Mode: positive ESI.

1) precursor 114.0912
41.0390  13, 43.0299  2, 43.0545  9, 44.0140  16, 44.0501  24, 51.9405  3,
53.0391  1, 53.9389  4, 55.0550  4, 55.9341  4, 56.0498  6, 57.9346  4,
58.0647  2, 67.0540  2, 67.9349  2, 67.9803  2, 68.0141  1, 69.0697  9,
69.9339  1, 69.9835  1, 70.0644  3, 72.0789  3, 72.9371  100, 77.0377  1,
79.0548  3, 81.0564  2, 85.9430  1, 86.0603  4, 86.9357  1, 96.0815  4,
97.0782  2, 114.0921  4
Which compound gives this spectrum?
Best structure, with high confidence: Caprolactam, OC1=NCCCCC1 (C6H11NO, [M+H]+). Some main peaks are unassigned, so the spectrum may be mixed.

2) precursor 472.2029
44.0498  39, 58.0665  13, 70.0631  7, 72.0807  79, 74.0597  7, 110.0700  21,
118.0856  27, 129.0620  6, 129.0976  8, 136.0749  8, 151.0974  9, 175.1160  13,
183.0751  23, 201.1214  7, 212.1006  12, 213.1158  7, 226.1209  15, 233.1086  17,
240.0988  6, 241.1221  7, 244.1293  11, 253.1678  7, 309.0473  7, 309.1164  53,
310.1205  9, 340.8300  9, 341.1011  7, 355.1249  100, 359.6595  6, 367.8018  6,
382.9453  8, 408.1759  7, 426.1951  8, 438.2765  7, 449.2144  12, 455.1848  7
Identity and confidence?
Small ions: 118.0856 C5H12NO2+, 74.0597 C3H8NO+, 72.0807 C4H10N+, 44.0498 C2H6N+.

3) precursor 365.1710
42.0338  15 [C2H4N+], 43.0174  22 [C2H3O+], 59.0489  19 [C3H7O+], 67.0551  9 [C5H7+], 70.0650  21 [C4H8N+], 93.0691  57 [C7H9+],
95.0847  14 [C7H11+], 98.0958  22 [C6H12N+], 107.0859  52 [C8H11+], 110.0685  12, 121.1010  33 [C9H13+], 123.1190  9,
124.0201  14, 144.0088  11, 145.0590  24, 151.1100  23, 162.0212  100, 175.1162  13,
178.0948  13, 179.0488  22 [C13H7O+ loss of C5H18N2O5], 181.0605  19 [C8H9N2O3+ loss of C10H16O3], 183.0823  19, 215.9887  8, 243.0741  8,
244.1382  14, 252.1054  15, 268.1144  8, 274.1753  11, 317.1420  9, 322.1762  11,
323.7940  13, 325.1350  9, 336.1956  19, 339.2057  9, 347.1523  15, 353.1407  8
Annotation?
Ion formula probably C18H25N2O6+. The call may need more than this one scan.

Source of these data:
Species: Homo sapiens
Instrument: 6545 Q-TOF LC/MS
Study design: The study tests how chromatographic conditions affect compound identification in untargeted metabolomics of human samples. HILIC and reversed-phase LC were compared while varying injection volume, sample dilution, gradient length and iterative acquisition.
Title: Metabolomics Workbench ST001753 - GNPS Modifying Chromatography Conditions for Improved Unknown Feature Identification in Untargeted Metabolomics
Keywords: GNPS
